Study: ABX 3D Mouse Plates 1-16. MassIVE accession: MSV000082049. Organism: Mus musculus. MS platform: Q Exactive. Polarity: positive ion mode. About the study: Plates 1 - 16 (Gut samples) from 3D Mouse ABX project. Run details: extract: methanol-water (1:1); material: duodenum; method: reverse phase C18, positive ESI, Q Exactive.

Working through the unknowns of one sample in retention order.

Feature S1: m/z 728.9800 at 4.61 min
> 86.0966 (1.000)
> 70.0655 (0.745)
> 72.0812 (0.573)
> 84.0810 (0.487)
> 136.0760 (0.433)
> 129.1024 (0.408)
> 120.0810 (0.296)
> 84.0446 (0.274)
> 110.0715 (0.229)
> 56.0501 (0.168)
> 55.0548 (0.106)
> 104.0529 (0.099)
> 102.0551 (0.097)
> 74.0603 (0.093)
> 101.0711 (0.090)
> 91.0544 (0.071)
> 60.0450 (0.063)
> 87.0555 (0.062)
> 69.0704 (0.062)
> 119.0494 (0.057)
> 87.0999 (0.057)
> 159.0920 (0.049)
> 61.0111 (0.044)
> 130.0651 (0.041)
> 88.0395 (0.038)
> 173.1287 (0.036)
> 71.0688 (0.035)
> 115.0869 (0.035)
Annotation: Low-mass fragments fit 136.0760 C8H10NO+, 120.0810 C8H10N+, 110.0715 C5H8N3+, 102.0551 C4H8NO2+, 101.0711 C4H9N2O+, 91.0544 C7H7+, 87.0555 C3H7N2O+, 86.0966 C5H12N+, 84.0810 C5H10N+, 84.0446 C4H6NO+, 74.0603 C3H8NO+, 72.0812 C4H10N+, 70.0655 C4H8N+, 69.0704 C5H9+, 60.0450 C2H6NO+, 56.0501 C3H6N+, 55.0548 C4H7+. Possible markers: 136.0760 (tyrosine immonium), 120.0810 (phenylalanine immonium), 110.0715 (histidine immonium). No formula scored well. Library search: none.

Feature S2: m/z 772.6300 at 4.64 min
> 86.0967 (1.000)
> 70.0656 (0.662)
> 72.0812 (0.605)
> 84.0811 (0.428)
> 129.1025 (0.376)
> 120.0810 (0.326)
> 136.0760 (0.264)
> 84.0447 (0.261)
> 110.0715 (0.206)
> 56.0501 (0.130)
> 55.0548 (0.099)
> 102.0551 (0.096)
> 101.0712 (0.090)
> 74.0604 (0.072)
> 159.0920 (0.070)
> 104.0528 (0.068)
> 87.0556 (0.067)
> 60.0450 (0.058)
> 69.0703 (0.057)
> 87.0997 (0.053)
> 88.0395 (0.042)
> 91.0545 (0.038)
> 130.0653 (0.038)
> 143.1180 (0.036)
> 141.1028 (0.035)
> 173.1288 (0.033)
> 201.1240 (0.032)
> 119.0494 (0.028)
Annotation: Low-mass fragments fit 159.0920 C10H11N2+, 136.0760 C8H10NO+, 120.0810 C8H10N+, 110.0715 C5H8N3+, 102.0551 C4H8NO2+, 101.0712 C4H9N2O+, 87.0556 C3H7N2O+, 86.0967 C5H12N+, 84.0811 C5H10N+, 84.0447 C4H6NO+, 74.0604 C3H8NO+, 72.0812 C4H10N+, 70.0656 C4H8N+, 69.0703 C5H9+, 60.0450 C2H6NO+, 56.0501 C3H6N+, 55.0548 C4H7+. Possible markers: 136.0760 (tyrosine immonium), 120.0810 (phenylalanine immonium), 110.0715 (histidine immonium). No formula scored well. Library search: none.

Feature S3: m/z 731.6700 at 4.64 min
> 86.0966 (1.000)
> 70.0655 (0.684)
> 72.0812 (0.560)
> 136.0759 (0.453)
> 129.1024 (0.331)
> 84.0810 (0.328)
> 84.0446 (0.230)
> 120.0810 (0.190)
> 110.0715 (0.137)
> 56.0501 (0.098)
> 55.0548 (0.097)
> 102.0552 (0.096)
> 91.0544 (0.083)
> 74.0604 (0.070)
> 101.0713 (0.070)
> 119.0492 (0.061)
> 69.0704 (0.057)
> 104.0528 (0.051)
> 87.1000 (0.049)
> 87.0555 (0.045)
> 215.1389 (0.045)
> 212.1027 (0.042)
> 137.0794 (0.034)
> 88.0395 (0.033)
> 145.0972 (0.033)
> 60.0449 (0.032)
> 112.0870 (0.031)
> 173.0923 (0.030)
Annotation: Low-mass fragments fit 136.0759 C8H10NO+, 120.0810 C8H10N+, 110.0715 C5H8N3+, 102.0552 C4H8NO2+, 101.0713 C4H9N2O+, 91.0544 C7H7+, 86.0966 C5H12N+, 84.0810 C5H10N+, 84.0446 C4H6NO+, 74.0604 C3H8NO+, 72.0812 C4H10N+, 70.0655 C4H8N+, 69.0704 C5H9+, 56.0501 C3H6N+, 55.0548 C4H7+. Possible markers: 136.0759 (tyrosine immonium), 120.0810 (phenylalanine immonium), 86.0966 (leucine or isoleucine immonium). Formula candidates: C43H91N2O4S+ (score 0.40, explains 93%). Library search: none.

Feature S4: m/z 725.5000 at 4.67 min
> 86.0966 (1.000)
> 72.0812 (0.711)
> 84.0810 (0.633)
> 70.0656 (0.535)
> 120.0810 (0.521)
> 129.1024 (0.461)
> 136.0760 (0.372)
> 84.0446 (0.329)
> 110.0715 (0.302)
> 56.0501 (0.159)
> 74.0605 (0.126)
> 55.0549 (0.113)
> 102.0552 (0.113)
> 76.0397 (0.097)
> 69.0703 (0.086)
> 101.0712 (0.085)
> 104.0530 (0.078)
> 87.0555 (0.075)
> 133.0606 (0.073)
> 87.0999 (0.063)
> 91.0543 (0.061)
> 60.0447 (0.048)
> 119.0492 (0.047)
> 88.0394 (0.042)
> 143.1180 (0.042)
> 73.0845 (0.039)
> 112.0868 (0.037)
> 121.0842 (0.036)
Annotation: Low-mass fragments fit 136.0760 C8H10NO+, 120.0810 C8H10N+, 110.0715 C5H8N3+, 102.0552 C4H8NO2+, 101.0712 C4H9N2O+, 91.0543 C7H7+, 87.0555 C3H7N2O+, 86.0966 C5H12N+, 84.0810 C5H10N+, 84.0446 C4H6NO+, 76.0397 C2H6NO2+, 74.0605 C3H8NO+, 72.0812 C4H10N+, 70.0656 C4H8N+, 69.0703 C5H9+, 56.0501 C3H6N+, 55.0549 C4H7+. Possible markers: 136.0760 (tyrosine immonium), 120.0810 (phenylalanine immonium), 110.0715 (histidine immonium). No formula scored well. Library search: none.

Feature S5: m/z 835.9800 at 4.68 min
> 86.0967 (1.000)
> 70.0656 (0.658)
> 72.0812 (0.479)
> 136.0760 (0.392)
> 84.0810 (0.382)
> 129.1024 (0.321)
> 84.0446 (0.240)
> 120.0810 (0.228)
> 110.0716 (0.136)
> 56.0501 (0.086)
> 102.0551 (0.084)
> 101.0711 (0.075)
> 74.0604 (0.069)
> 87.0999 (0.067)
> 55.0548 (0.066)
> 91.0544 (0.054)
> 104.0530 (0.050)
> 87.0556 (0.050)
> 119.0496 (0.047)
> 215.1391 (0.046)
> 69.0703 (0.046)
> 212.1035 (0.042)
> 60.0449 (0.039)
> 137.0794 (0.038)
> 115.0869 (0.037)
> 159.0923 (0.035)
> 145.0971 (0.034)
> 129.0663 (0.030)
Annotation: Low-mass fragments fit 136.0760 C8H10NO+, 120.0810 C8H10N+, 110.0716 C5H8N3+, 102.0551 C4H8NO2+, 101.0711 C4H9N2O+, 91.0544 C7H7+, 86.0967 C5H12N+, 84.0810 C5H10N+, 84.0446 C4H6NO+, 74.0604 C3H8NO+, 72.0812 C4H10N+, 70.0656 C4H8N+, 56.0501 C3H6N+, 55.0548 C4H7+. Possible markers: 136.0760 (tyrosine immonium), 120.0810 (phenylalanine immonium), 86.0967 (leucine or isoleucine immonium). No formula scored well. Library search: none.

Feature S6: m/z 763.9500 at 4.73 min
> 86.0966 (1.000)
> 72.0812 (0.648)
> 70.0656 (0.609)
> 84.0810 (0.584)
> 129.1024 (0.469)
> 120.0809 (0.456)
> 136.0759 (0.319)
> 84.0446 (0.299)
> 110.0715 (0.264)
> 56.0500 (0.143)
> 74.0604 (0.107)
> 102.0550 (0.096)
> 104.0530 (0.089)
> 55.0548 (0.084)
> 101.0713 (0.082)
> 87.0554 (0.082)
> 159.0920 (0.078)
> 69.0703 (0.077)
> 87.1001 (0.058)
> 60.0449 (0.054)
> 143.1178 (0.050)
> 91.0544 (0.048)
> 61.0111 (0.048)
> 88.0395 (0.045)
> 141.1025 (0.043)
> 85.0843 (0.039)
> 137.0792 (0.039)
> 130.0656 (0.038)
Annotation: Low-mass fragments fit 159.0920 C10H11N2+, 136.0759 C8H10NO+, 120.0809 C8H10N+, 110.0715 C5H8N3+, 102.0550 C4H8NO2+, 101.0713 C4H9N2O+, 87.0554 C3H7N2O+, 86.0966 C5H12N+, 84.0810 C5H10N+, 84.0446 C4H6NO+, 74.0604 C3H8NO+, 72.0812 C4H10N+, 70.0656 C4H8N+, 69.0703 C5H9+, 60.0449 C2H6NO+, 56.0500 C3H6N+, 55.0548 C4H7+. Possible markers: 136.0759 (tyrosine immonium), 120.0809 (phenylalanine immonium), 110.0715 (histidine immonium). No formula scored well. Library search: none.

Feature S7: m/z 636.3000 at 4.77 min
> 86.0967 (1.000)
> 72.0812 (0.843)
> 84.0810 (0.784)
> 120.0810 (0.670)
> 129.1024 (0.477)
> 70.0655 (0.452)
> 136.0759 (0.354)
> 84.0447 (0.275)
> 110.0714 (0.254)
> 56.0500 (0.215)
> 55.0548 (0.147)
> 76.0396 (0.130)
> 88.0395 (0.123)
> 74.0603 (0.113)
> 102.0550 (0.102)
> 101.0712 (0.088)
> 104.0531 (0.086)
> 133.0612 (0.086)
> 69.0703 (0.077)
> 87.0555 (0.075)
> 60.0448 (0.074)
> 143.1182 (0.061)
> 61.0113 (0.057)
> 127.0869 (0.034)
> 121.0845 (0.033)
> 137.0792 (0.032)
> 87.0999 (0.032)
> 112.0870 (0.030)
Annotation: Low-mass fragments fit 143.1182 C7H15N2O+, 136.0759 C8H10NO+, 120.0810 C8H10N+, 110.0714 C5H8N3+, 102.0550 C4H8NO2+, 101.0712 C4H9N2O+, 88.0395 C3H6NO2+, 87.0555 C3H7N2O+, 86.0967 C5H12N+, 84.0810 C5H10N+, 84.0447 C4H6NO+, 76.0396 C2H6NO2+, 74.0603 C3H8NO+, 72.0812 C4H10N+, 70.0655 C4H8N+, 69.0703 C5H9+, 60.0448 C2H6NO+, 56.0500 C3H6N+, 55.0548 C4H7+. Possible markers: 136.0759 (tyrosine immonium), 120.0810 (phenylalanine immonium), 110.0714 (histidine immonium). No formula scored well. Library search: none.

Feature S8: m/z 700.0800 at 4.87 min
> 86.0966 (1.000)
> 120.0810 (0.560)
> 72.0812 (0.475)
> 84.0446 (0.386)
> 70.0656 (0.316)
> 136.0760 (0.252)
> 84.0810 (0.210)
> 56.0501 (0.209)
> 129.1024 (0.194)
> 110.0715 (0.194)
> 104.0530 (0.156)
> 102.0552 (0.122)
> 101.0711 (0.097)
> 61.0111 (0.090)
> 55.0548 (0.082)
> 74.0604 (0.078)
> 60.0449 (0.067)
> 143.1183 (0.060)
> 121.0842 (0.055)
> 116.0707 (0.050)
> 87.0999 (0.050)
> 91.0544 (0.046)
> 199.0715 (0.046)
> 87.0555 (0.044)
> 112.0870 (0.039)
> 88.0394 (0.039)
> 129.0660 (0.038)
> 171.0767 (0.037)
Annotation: Low-mass fragments fit 143.1183 C7H15N2O+, 136.0760 C8H10NO+, 120.0810 C8H10N+, 116.0707 C5H10NO2+, 110.0715 C5H8N3+, 102.0552 C4H8NO2+, 101.0711 C4H9N2O+, 86.0966 C5H12N+, 84.0810 C5H10N+, 84.0446 C4H6NO+, 74.0604 C3H8NO+, 72.0812 C4H10N+, 70.0656 C4H8N+, 60.0449 C2H6NO+, 56.0501 C3H6N+, 55.0548 C4H7+. Possible markers: 136.0760 (tyrosine immonium), 120.0810 (phenylalanine immonium), 110.0715 (histidine immonium). Formula candidates: C19H30N3O21S2+ (score 0.11, explains 100%). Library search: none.
